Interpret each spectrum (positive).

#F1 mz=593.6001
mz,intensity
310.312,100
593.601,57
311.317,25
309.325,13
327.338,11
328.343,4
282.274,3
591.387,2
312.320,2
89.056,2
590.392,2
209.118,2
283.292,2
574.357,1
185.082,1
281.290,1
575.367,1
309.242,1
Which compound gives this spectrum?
Likely CCCCCCCCCCCCCCCCCC(=O)NCCNC(=O)CCCCCCCCCCCCCCCCC or a close isomer (C38H76N2O2, [M+H]+). Likely class: Fatty Acyls. (p = 0.75). Eluted at 12.9 min.
Peaks:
  309.325 = C20H41N2+
  310.312 = C20H40NO+
  327.338 = C20H43N2O+
  593.601 = C38H77N2O2+ precursor
Ranked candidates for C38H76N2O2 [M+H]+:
  CCCCCCCCCCCCCCCCCC(=O)NCCNC(=O)CCCCCCCCCCCCCCCCC 0.75
  other 0.25

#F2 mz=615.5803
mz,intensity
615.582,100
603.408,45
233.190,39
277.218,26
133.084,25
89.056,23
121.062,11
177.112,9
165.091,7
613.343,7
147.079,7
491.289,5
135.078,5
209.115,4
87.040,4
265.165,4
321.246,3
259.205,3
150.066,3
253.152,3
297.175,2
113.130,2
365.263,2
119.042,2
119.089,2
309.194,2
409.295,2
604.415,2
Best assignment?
Composition C38H76N2NaO2+; not identified further. Another ion of the same compound would help confirm this. (p = 0.98). Eluted at 12.9 min.
Peaks:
  147.079 = C10H11O+
  165.091 = C10H13O2+
  259.205 = C18H27O+
  277.218 = C18H29O2+
  615.582 = C38H76N2NaO2+ precursor

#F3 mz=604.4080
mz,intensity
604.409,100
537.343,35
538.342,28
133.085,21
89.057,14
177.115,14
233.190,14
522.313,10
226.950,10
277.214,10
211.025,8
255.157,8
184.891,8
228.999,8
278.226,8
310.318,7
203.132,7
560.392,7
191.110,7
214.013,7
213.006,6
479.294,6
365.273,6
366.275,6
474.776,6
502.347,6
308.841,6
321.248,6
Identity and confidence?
Best ion formula, uncertain: C28H62NO10S+. The call may need more than this one scan. (p = 0.62). Eluted at 13.9 min.
Peaks:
  191.110 = C9H19O2S+
  213.006 = C5H9O7S+
  255.157 = C14H23O4+
  277.214 = C18H29O2+
  365.273 = C19H41O4S+
  537.343 = C27H53O8S+ loss of CH9NO2
  538.342 = C26H52NO8S+ loss of C2H10O2
  604.409 = C28H62NO10S+ precursor

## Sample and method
Acquired on: maXis 4G
Sample: run type: blank
Title: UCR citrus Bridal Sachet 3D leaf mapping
